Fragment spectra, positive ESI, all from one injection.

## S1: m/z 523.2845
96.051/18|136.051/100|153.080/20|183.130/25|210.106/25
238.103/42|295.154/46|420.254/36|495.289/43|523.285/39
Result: Neutral losses: CO to 495.289. Observed at 135 s.

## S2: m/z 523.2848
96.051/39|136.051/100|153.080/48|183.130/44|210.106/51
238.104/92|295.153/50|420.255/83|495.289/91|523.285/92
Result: Neutral losses: CO to 495.289. Observed at 137 s.

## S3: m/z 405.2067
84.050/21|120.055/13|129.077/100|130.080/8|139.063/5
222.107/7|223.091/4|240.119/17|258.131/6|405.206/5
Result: Likely magnesium adduct ion: MgC14H34N2O8Na+. Observed at 140 s.

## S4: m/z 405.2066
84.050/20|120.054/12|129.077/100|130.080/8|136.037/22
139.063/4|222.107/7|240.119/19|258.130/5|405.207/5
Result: Likely magnesium adduct ion: MgC14H34N2O8Na+. Observed at 141 s.

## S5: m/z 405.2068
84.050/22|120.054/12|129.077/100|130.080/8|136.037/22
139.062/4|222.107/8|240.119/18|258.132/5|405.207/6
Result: Likely magnesium adduct ion: MgC14H34N2O8Na+. Observed at 143 s.

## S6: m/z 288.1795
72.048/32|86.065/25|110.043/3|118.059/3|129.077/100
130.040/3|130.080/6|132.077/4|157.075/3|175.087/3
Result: Likely magnesium adduct ion: MgC13H28O5+. Observed at 143 s.

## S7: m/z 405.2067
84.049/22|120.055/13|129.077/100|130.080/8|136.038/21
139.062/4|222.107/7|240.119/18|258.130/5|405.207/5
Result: Likely magnesium adduct ion: MgC14H34N2O8Na+. Observed at 145 s.

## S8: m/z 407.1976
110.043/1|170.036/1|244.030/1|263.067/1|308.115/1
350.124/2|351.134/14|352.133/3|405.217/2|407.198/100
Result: Neutral losses: C4H8 to 351.134. Observed at 248 s.

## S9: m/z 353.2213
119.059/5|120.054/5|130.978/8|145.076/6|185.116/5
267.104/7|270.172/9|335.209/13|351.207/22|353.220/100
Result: Low-mass fragments fit 145.076 C9H9N2+. Observed at 248 s.

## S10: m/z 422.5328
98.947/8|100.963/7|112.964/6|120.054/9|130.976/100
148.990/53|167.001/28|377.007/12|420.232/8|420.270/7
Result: Reads as inorganic or metal-containing ion. Observed at 260 s.

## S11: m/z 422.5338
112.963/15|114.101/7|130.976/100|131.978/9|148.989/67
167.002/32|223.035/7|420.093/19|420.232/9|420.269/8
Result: Reads as inorganic or metal-containing ion. Observed at 262 s.

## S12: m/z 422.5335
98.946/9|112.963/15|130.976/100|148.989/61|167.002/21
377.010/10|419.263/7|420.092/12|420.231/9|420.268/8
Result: Reads as inorganic or metal-containing ion. Observed at 265 s.

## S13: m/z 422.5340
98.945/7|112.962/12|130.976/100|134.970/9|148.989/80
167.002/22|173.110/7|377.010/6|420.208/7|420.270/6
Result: Reads as inorganic or metal-containing ion. Observed at 266 s.

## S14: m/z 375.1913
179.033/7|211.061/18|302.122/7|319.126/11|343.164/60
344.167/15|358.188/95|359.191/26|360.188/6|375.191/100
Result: Ion formula probably C20H27N2O5+. This ion alone may not settle the call. Observed at 275 s.

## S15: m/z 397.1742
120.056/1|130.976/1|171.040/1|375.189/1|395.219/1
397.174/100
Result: Ion formula probably C20H26N2NaO5+. A better scan would help confirm this. Observed at 275 s.

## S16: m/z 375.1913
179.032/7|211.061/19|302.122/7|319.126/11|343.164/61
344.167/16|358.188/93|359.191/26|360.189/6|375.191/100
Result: Ion formula probably C20H27N2O5+. This ion alone may not settle the call. Observed at 277 s.

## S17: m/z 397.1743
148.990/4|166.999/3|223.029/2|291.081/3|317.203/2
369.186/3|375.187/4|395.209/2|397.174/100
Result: Ion formula probably C20H26N2NaO5+. A better scan would help confirm this. Observed at 279 s.

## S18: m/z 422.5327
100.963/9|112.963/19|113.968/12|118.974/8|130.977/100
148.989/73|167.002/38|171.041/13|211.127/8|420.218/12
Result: Reads as inorganic or metal-containing ion. Observed at 297 s.

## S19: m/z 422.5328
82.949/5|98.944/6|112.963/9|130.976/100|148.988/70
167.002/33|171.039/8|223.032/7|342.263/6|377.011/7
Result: Reads as inorganic or metal-containing ion. Observed at 299 s.

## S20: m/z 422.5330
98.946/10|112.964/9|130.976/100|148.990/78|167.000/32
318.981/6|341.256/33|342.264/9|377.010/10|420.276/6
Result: Reads as inorganic or metal-containing ion. Observed at 300 s.

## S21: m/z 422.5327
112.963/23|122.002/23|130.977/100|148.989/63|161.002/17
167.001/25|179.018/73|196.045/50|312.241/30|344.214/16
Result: Reads as inorganic or metal-containing ion. A better scan would help confirm this. Observed at 301 s.

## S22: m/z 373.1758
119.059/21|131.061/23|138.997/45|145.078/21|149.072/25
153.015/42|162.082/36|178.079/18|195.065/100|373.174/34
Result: Ion formula probably C20H25N2O5+. This ion alone may not settle the call. Observed at 339 s.

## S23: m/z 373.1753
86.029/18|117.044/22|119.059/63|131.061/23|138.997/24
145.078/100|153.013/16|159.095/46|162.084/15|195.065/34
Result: Ion formula probably C20H25N2O5+. This ion alone may not settle the call. Much of the strong signal is not assigned to this ion. Observed at 341 s.

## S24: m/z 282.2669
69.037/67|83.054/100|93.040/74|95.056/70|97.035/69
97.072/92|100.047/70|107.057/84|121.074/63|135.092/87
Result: Not annotated. Observed at 358 s.

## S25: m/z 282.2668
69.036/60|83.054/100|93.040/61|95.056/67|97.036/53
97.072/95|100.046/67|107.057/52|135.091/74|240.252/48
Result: Unassigned. Observed at 361 s.

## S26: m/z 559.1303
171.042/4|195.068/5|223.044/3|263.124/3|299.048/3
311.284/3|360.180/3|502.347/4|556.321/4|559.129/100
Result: Ion formula probably C26H25ClN6NaO3S+. A better scan would help confirm this. Observed at 370 s.

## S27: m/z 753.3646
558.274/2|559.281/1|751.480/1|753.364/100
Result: Ion formula probably C44H50N4NaO6+. Observed at 373 s.
Structure candidates for C44H50N4O6 [M+Na]+, most likely first: COC(=O)C(Cc1ccccc1)NC(=O)C(NC(=O)C(Cc1ccccc1)NC(=O)C1CCCCN1CC(=O)c1ccc(-c2ccccc2)cc1)C(C)C, p=14%; other, p=86%

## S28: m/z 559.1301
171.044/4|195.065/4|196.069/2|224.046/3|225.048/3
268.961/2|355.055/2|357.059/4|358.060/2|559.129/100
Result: Ion formula probably C26H25ClN6NaO3S+. A better scan would help confirm this. Observed at 373 s.
Peak assignments: 357.059: C22H13O3S+; 559.129: C26H25ClN6NaO3S+ precursor
Structure candidates for C26H25ClN6O3S [M+Na]+, most likely first: N#CCCN(C1CCCC1)S(=O)(=O)c1ccc(Nc2ncc3c(n2)-c2ccc(Cl)cc2NC(=O)C3)cc1, p=8%; [C-]#[N+]CCN(C1CCCC1)S(=O)(=O)c1ccc(Nc2ncc3c(n2)-c2ccc(Cl)cc2NC(=O)C3)cc1, p=3%; other, p=89%

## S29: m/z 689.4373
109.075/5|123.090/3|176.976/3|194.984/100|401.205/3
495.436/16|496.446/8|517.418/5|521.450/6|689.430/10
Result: Ion formula probably C34H67NaO10P+. Observed at 377 s.

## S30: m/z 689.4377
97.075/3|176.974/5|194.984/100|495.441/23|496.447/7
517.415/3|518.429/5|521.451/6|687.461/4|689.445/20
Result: Ion formula probably C34H67NaO10P+. Observed at 379 s.
Peak assignments: 495.441: C31H59O4+

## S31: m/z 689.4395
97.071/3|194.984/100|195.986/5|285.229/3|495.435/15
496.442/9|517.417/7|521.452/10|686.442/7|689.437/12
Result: Ion formula probably C34H67NaO10P+. Observed at 387 s.

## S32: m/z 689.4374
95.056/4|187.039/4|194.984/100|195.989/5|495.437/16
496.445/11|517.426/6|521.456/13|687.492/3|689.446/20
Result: Ion formula probably C34H67NaO10P+. Observed at 388 s.
Peak assignments: 495.437: C29H60NaO4+; 517.426: C33H57O4+; 521.456: C33H61O4+

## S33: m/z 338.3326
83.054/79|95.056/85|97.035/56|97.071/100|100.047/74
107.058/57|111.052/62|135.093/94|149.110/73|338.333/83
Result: Unknown. Observed at 409 s.

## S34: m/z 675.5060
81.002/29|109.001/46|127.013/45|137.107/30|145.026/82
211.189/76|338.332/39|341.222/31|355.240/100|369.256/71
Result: Low-mass fragments fit 137.107 C8H13N2+. Observed at 409 s.

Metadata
Sample origin: Micrococcus sp.
Instrument: impact HD
Study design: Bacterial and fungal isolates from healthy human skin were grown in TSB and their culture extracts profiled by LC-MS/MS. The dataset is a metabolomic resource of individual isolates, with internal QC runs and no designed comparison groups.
Material: culture extract of skin isolate
Medium: TSB
Setting: human skin isolate
Extract: SPE HLB, 100% MeOH elution
Study: Human Skin Microbiome Isolates
